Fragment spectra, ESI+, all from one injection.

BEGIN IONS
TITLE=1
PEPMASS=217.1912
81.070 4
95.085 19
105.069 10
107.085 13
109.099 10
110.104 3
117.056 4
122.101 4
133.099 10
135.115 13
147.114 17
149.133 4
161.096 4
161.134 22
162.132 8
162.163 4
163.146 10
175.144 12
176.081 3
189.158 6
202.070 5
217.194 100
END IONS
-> Precursor loses C2H4 to 189.158, C3H6 to 175.144. Retention 1009 s.

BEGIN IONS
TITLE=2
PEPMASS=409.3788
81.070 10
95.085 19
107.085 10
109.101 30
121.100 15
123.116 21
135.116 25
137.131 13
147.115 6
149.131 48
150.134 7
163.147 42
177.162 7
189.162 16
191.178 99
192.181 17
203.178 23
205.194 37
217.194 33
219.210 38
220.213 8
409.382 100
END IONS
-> Ion formula C30H49+; adduct and structure open. This scan alone may not settle the call. (p = 0.98). Retention 1010 s.

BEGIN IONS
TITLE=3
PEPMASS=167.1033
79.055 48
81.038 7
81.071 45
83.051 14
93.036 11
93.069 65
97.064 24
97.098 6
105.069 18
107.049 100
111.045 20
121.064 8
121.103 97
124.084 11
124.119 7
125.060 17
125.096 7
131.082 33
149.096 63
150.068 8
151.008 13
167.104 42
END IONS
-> Precursor loses 2 H2O to 131.082. Retention 1011 s.

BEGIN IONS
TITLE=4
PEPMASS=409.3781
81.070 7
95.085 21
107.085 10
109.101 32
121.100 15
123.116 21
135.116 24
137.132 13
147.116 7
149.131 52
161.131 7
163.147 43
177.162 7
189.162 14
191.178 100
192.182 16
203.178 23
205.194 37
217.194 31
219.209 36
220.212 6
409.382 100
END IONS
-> Ion formula C30H49+; adduct and structure open. This scan alone may not settle the call. (p = 0.97). Retention 1011 s.
Chance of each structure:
- Germanicol, CC1(C)C=C2C3CCC4C5(C)CCC(O)C(C)(C)C5CCC4(C)C3(C)CCC2(C)CC1 as [M+H-H2O]+: 9%
- hopenol B, C=C(C)C1CCC2(C)C1CCC1(C)C2CCC2C3(C)CCC(O)C(C)(C)C3CCC21C as [M+H-H2O]+: 4%
- 3-Epilupeol, C=C(C)C1CCC2(C)CCC3(C)C(CCC4C5(C)CCC(O)C(C)(C)C5CCC43C)C12 as [M+H-H2O]+: 4%
- Dammarenediol II, CC(C)=CCCC(C)(O)C1CCC2(C)C1CCC1C3(C)CCC(O)C(C)(C)C3CCC12C as [M+H-2H2O]+: 3%
- C=CCC1CCC2(C)C1CCC1(C)C2CCC2C3(C)CCC(O)C(C)(C)C3CCC21C as [M+H-H2O]+: 3%
- other: 77%

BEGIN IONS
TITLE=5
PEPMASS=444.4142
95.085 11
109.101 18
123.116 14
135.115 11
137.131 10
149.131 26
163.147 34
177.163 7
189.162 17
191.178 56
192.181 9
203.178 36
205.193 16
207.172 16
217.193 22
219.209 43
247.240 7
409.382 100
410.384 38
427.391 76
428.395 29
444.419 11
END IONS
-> Ion formula probably C30H54NO+. Another ion of the same compound would help confirm this. (p = 0.89). Retention 1011 s.

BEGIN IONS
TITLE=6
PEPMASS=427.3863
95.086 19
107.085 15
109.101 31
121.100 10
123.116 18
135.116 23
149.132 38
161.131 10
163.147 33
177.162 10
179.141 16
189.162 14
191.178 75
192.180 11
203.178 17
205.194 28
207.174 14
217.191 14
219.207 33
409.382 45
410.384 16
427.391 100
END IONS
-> Ranked ion formulas (unconfirmed): C25H51N2O3+ 0.32. Retention 1012 s.

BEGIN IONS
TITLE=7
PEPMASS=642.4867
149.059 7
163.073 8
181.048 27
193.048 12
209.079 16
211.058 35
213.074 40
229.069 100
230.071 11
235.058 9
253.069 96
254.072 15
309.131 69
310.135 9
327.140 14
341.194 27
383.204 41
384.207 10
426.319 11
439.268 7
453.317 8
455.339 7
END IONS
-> Ion C36H68NO8+, likely [M+NH4]+ of C36H64O8; structure open. This scan alone may not settle the call. (p = 0.73). Retention 1012 s.

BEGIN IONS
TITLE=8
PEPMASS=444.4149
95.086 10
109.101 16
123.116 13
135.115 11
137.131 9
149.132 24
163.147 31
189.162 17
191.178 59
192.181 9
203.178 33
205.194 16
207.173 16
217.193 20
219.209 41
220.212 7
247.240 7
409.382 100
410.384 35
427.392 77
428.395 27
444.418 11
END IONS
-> Ion formula probably C30H54NO+. Another ion of the same compound would help confirm this. (p = 0.83). Retention 1013 s.

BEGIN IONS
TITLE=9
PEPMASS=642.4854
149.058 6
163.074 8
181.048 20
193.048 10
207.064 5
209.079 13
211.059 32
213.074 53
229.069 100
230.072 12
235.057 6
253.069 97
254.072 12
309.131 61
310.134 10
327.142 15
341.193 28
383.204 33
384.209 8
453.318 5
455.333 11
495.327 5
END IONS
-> Ion C36H68NO8+, likely [M+NH4]+ of C36H64O8; structure open. This scan alone may not settle the call. (p = 0.73). Retention 1013 s.

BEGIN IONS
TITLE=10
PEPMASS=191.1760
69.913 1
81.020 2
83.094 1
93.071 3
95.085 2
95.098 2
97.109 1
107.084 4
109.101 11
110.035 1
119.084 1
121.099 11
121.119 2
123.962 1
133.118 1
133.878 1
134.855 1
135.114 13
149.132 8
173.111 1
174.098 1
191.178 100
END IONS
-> Ranked ion formulas (unconfirmed): C9H23N2O2+ 0.10. Precursor loses C4H8 to 135.114. Retention 1013 s.

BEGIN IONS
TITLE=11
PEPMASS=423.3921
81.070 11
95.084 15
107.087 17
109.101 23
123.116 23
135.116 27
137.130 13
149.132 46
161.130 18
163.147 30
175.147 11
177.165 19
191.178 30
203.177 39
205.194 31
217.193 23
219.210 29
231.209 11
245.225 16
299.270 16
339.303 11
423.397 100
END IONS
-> Ranked ion formulas (unconfirmed): C26H51N2O2+ 0.19. Small ions: 107.087 C8H11+. Retention 1014 s.

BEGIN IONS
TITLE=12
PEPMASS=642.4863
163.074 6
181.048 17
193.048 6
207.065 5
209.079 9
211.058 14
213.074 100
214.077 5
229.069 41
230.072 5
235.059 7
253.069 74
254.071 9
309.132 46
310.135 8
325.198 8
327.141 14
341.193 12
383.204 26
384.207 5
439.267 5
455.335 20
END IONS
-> Ion C36H68NO8+, likely [M+NH4]+ of C36H64O8; structure open. (p = 0.80). Retention 1015 s.

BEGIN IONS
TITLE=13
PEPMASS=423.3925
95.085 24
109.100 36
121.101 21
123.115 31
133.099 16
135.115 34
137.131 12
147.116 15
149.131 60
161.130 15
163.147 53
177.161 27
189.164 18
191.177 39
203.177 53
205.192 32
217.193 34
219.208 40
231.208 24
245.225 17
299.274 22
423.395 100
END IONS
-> Ranked ion formulas (unconfirmed): C26H51N2O2+ 0.27. Retention 1015 s.

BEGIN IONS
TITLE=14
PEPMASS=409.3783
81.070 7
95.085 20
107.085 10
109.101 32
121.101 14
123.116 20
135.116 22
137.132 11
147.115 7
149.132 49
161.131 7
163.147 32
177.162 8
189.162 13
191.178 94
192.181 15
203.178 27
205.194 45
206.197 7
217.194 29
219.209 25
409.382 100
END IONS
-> Ion formula C30H49+; adduct and structure open. This scan alone may not settle the call. (p = 0.92). Retention 1015 s.
Chance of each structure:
- Germanicol, CC1(C)C=C2C3CCC4C5(C)CCC(O)C(C)(C)C5CCC4(C)C3(C)CCC2(C)CC1 as [M+H-H2O]+: 8%
- hopenol B, C=C(C)C1CCC2(C)C1CCC1(C)C2CCC2C3(C)CCC(O)C(C)(C)C3CCC21C as [M+H-H2O]+: 4%
- 3-Epilupeol, C=C(C)C1CCC2(C)CCC3(C)C(CCC4C5(C)CCC(O)C(C)(C)C5CCC43C)C12 as [M+H-H2O]+: 3%
- Dammarenediol II, CC(C)=CCCC(C)(O)C1CCC2(C)C1CCC1C3(C)CCC(O)C(C)(C)C3CCC12C as [M+H-2H2O]+: 3%
- C=CCC1CCC2(C)C1CCC1(C)C2CCC2C3(C)CCC(O)C(C)(C)C3CCC21C as [M+H-H2O]+: 3%
- other: 79%

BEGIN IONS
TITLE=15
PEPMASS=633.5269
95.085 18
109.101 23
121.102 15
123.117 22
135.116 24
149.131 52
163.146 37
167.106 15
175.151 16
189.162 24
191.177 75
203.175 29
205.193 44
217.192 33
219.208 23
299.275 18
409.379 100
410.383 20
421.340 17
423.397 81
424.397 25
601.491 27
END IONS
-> Small ions: 121.102 C9H13+. Retention 1017 s.

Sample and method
Organism or sample type: Euphorbia lathyris
Instrument: Maxis II q-TOF
Study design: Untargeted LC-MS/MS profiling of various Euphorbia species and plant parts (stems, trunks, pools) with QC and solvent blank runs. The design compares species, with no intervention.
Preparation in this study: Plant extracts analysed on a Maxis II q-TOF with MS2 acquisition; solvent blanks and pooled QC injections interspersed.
This injection: material: stem
Study: Various plant parts
